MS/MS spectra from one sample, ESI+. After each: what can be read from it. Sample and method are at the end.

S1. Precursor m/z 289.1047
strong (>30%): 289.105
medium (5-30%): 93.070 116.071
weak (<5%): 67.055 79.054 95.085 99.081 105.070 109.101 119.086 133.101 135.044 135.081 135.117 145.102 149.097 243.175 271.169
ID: Best ion formula, uncertain: C14H18NaO5+. RT = 4.5 min.
Peaks:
- 289.105: precursor
- 149.097: C10H13O+
- 145.102: C11H13+
- 135.117: C10H15+
- 135.081: C9H11O+
- 135.044: C8H7O2+
- 133.101: C10H13+
- 119.086: C9H11+
- 109.101: C8H13+
- 105.070: C8H9+
- 99.081: C6H11O+
- 95.085: C7H11+
- 93.070: C7H9+
- 79.054: C6H7+
- 67.055: C5H7+

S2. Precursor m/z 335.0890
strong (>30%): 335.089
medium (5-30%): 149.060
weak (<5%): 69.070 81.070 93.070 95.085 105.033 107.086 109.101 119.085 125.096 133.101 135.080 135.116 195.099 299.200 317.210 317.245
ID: Best ion formula, uncertain: C18H16NaO5+. This ion alone may not settle the call. RT = 4.5 min.
Peaks:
- 335.089: precursor
- 149.060: C9H9O2+
- 135.080: C9H11O+
- 133.101: C10H13+
- 119.085: C9H11+
- 107.086: C8H11+
- 105.033: C7H5O+
- 95.085: C7H11+
- 93.070: C7H9+
- 81.070: C6H9+
- 69.070: C5H9+

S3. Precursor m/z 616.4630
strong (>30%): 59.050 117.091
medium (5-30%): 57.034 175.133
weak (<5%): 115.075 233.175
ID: Likely PPG (10), CC(O)COC(C)COC(C)COC(C)COC(C)COC(C)COC(C)COC(C)COC(C)COC(C)CO (C30H62O11, [M+NH4]+). RT = 4.5 min.
Peaks:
- 233.175: C12H25O4+
- 175.133: C9H19O3+
- 117.091: C6H13O2+
- 115.075: C6H11O2+
- 59.050: C3H7O+
- 57.034: C3H5O+
Chance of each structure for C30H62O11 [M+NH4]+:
- PPG (10), CC(O)COC(C)COC(C)COC(C)COC(C)COC(C)COC(C)COC(C)COC(C)COC(C)CO: 0.81
- CC(O)COC(C)COC(C)COC(C)COC(C)COCC(C)OCC(C)OCC(C)OCC(C)OCC(C)O: 0.06
- none of these: 0.13

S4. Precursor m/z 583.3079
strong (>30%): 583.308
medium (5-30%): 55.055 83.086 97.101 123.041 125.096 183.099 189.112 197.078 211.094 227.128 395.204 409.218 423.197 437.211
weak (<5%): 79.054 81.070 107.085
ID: Best ion formula, uncertain: C28H48NaO11+. RT = 4.5 min.
Peaks:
- 583.308: precursor
- 395.204: C19H32NaO7+
- 227.128: C12H19O4+
- 211.094: C9H16NaO4+
- 197.078: C8H14NaO4+
- 189.112: C9H17O4+
- 183.099: C8H16NaO3+
- 125.096: C8H13O+
- 123.041: C5H8NaO2+
- 107.085: C8H11+
- 97.101: C7H13+
- 83.086: C6H11+
- 81.070: C6H9+
- 79.054: C6H7+
- 55.055: C4H7+

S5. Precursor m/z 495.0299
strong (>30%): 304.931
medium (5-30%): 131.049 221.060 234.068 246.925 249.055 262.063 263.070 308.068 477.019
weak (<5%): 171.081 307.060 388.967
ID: Precursor loses H2O to 477.019. Formula candidates: C19H17ClNaO12+, score 0.15. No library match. RT = 4.5 min

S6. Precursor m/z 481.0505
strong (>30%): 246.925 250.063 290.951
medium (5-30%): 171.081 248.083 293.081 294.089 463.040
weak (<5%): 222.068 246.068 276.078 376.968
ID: Precursor loses H2O to 463.040. Formula candidates: C19H19ClNaO11+, score 0.08. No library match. RT = 4.6 min

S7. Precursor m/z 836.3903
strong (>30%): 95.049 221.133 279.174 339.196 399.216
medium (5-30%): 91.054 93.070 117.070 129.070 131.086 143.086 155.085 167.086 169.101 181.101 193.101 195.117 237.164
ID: By mass alone: 169.101 C13H13+, 155.085 C12H11+, 143.086 C11H11+, 131.086 C10H11+, 129.070 C10H9+, 117.070 C9H9+, 95.049 C6H7O+, 93.070 C7H9+, 91.054 C7H7+. Possible markers: 91.054 (benzyl or tropylium). No formula scored well. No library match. RT = 4.6 min

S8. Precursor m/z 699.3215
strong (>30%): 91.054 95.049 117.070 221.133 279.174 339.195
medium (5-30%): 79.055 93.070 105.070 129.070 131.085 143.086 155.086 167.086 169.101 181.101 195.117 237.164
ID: Best ion formula, uncertain: C34H51O15+. RT = 4.6 min.
Peaks:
- 339.195: C22H27O3+
- 279.174: C20H23O+
- 237.164: C18H21+
- 221.133: C17H17+
- 195.117: C15H15+
- 181.101: C14H13+
- 169.101: C13H13+
- 167.086: C13H11+
- 155.086: C12H11+
- 143.086: C11H11+
- 131.085: C10H11+
- 129.070: C10H9+
- 117.070: C9H9+
- 105.070: C8H9+
- 95.049: C6H7O+
- 93.070: C7H9+
- 91.054: C7H7+
- 79.055: C6H7+

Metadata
Source: Homo sapiens
MS platform: Q Exactive
Study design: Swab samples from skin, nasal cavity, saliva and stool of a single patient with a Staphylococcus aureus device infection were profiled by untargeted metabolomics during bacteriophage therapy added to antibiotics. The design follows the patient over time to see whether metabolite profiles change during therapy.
Treatment: bacteriophage therapy with antibiotics
Clinical group: Staphylococcus aureus device infection
Method: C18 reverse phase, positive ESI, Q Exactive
Extract: ethanol-water (9:1)
Time: day 34
Material: feces swab
Study: Bacteriophage
